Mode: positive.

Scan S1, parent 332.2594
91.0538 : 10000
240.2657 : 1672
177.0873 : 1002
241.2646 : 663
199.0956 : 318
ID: Low-mass fragments fit 91.0538 C7H7+. Tentative formulas, best first: C21H34NO2+, score 0.10. Retention 3.2 min.

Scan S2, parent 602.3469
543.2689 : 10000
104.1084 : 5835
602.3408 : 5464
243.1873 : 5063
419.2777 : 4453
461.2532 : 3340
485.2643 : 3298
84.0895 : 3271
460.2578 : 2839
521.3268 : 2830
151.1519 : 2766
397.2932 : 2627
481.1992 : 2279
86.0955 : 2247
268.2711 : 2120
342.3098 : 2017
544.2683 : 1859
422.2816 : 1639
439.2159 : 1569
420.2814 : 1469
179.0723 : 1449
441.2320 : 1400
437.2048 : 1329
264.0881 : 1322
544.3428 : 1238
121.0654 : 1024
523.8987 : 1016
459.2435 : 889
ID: Likely the lipid PC 20:1;O (C28H54NO9P, [M+Na]+). Retention 3.6 min.
Peak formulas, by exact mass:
602.3408 = precursor
543.2689 = C25H45NaO9P+ loss of C3H9N
422.2816 = C22H42NNaO3P+
179.0723 = C13H9N+•
121.0654 = C8H9O+
86.0955 = C5H12N+

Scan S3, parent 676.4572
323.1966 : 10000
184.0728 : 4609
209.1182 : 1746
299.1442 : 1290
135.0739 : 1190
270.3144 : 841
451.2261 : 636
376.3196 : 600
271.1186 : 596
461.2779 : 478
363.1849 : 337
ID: Ion formula probably C35H67NO9P+. This scan alone may not settle the call. Retention 4.0 min.
Peak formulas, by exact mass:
376.3196 = C24H42NO2+
323.1966 = C15H32O5P+
299.1442 = C22H19O+
271.1186 = C13H19O6+
270.3144 = C18H40N+
209.1182 = C12H17O3+
184.0728 = C5H15NO4P+

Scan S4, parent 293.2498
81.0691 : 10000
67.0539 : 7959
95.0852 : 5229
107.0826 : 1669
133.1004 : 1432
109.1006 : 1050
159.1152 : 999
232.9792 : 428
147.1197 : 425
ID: A weak lead: FA 18:3 methyl ester, C19H32O2, [M+H]+. Retention 4.7 min.
Peak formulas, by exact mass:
133.1004 = C10H13+
109.1006 = C8H13+
95.0852 = C7H11+
81.0691 = C6H9+
67.0539 = C5H7+

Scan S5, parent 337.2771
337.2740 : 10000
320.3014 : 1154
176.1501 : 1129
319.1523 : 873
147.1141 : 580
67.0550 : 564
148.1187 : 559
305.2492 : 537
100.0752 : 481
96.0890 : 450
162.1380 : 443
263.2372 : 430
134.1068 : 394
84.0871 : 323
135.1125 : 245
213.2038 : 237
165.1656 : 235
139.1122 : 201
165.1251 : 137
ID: The ion is C21H37O3+. This scan alone may not settle the call. Retention 5.0 min.

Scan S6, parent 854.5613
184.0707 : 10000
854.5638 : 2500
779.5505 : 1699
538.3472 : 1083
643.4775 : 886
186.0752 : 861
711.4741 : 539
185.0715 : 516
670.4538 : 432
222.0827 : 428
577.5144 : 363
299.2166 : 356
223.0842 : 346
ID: Likely formula C46H80NO11P ([M+H]+, ion C46H81NO11P+). Retention 5.6 min.

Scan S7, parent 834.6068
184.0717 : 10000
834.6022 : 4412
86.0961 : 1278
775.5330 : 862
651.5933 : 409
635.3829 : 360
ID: Likely formula C48H84NO8P ([M+H]+, ion C48H85NO8P+). Class: Glycerophospholipids. Retention 6.8 min.
Peak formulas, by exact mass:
834.6022 = precursor
651.5933 = C41H79O5+
184.0717 = C9H12O4+•
86.0961 = C5H12N+

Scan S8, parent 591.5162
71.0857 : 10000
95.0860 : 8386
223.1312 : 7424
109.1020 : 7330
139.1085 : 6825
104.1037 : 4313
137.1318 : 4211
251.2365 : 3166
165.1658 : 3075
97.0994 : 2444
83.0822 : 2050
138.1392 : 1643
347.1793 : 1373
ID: Low-mass fragments fit 137.1318 C10H17+, 109.1020 C8H13+, 95.0860 C7H11+, 71.0857 C5H11+. Tentative formulas, best first: C34H72O5P+, score 0.16; C36H67N2O4+, score 0.14. Retention 7.0 min.

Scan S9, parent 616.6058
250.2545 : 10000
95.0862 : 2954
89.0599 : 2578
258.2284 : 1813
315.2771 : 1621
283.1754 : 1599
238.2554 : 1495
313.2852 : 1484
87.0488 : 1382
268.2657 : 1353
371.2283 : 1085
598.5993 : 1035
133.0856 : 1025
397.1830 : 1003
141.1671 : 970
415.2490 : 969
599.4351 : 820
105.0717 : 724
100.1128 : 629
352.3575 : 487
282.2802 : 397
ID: Ion formula probably C41H78NO2+. Retention 7.1 min.

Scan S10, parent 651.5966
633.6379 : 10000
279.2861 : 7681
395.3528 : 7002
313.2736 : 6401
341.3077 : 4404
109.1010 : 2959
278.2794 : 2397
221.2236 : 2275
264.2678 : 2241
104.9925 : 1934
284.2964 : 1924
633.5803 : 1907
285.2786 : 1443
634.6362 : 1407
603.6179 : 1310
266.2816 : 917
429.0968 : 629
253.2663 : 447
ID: Ion formula probably C41H79O5+. Much of the strong signal is not assigned to this ion. Retention 7.3 min.

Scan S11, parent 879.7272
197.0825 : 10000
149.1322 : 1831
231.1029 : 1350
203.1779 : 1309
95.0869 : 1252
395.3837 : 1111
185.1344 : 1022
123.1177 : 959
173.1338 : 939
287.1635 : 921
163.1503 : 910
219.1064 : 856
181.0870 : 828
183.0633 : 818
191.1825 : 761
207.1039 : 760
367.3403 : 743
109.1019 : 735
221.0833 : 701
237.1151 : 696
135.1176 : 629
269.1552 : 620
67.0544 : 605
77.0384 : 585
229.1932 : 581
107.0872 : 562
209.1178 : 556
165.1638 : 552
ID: Low-mass fragments fit 165.1638 C12H21+, 149.1322 C11H17+, 135.1176 C10H15+, 123.1177 C9H15+, 109.1019 C8H13+, 77.0384 C6H5+, 67.0544 C5H7+. Retention 7.6 min.

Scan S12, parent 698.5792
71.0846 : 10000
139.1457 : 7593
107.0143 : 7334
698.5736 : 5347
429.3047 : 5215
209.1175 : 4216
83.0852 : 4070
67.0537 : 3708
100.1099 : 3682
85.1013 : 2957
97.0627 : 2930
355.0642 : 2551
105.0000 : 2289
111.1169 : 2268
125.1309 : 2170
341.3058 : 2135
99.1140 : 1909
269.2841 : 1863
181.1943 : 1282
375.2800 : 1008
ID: Low-mass fragments fit 111.1169 C8H15+, 85.1013 C6H13+, 83.0852 C6H11+, 71.0846 C5H11+, 67.0537 C5H7+. Retention 8.5 min.

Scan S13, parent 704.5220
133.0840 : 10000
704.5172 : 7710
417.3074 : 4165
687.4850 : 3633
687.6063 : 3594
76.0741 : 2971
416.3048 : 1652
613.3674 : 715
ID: Ion formula probably C34H74NO13+. This scan alone may not settle the call. Retention 11.3 min.

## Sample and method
MS platform: 6560 Q-TOF LC/MS
Study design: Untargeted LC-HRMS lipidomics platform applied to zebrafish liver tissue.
Run type: pooled QC
Study: Lipidomics of zebrafish liver tissues
Tags: lipidomics
Repository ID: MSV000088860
